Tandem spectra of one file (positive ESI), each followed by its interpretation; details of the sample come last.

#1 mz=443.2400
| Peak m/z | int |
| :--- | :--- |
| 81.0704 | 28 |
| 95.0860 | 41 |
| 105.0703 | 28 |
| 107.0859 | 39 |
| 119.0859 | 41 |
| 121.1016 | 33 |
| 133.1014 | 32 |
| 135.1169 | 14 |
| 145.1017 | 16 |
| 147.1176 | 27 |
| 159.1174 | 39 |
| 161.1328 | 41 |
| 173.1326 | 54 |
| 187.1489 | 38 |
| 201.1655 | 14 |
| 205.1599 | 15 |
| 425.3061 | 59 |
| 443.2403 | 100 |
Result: Best ion formula, uncertain: C24H36NaO6+. (p = 0.53). tR 272 s.
Peak assignments: 443.2403: precursor; 187.1489: C14H19+; 173.1326: C13H17+; 161.1328: C12H17+; 159.1174: C12H15+; 147.1176: C11H15+; 145.1017: C11H13+; 135.1169: C10H15+; 133.1014: C10H13+; 121.1016: C9H13+; 119.0859: C9H11+; 107.0859: C8H11+; 105.0703: C8H9+; 95.0860: C7H11+; 81.0704: C6H9+

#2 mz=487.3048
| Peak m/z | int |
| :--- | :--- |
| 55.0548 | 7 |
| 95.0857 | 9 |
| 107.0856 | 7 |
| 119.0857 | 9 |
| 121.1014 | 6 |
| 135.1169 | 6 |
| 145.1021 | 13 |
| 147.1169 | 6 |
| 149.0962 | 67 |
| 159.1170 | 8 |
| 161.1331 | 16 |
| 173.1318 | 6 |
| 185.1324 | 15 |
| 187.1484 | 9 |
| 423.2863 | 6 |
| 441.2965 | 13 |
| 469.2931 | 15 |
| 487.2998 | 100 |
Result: Losses from the precursor: H2O to 469.2931. By mass alone: 173.1318 C13H17+, 161.1331 C12H17+, 159.1170 C12H15+, 149.0962 C10H13O+, 147.1169 C11H15+, 135.1169 C10H15+, 121.1014 C9H13+, 119.0857 C9H11+, 107.0856 C8H11+, 95.0857 C7H11+, 55.0548 C4H7+. tR 275 s.

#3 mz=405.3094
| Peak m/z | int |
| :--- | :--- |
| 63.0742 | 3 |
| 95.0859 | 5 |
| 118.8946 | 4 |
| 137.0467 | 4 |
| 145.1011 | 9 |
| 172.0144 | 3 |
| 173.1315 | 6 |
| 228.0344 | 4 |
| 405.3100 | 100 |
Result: Composition C22H42N2NaO3+; not identified further. Another ion of the same compound would help confirm this. tR 279 s.

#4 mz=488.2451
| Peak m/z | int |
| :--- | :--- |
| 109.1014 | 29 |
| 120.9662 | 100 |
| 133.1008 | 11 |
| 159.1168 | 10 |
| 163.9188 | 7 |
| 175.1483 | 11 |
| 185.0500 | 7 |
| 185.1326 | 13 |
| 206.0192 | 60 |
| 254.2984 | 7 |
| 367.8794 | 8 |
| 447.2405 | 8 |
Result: By mass alone: 159.1168 C12H15+, 133.1008 C10H13+, 109.1014 C8H13+. tR 324 s.

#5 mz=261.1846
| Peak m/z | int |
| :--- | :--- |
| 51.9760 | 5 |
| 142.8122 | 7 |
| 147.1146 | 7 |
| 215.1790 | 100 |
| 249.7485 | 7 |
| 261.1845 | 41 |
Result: C17H25O2+; most likely C17H24O2 as [M+H]+. No structure assigned. (p = 0.71). tR 451 s.
Peak assignments: 261.1845: precursor; 215.1790: C16H23+ (loss of CH2O2)

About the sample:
Organism: Rattus norvegicus
MS platform: Q Exactive
Extract: 50% MeOH
Method: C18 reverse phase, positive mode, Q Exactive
Material: cecum
Setting: site MI
Data set: CMI - SEED - Cecum Metabolomics
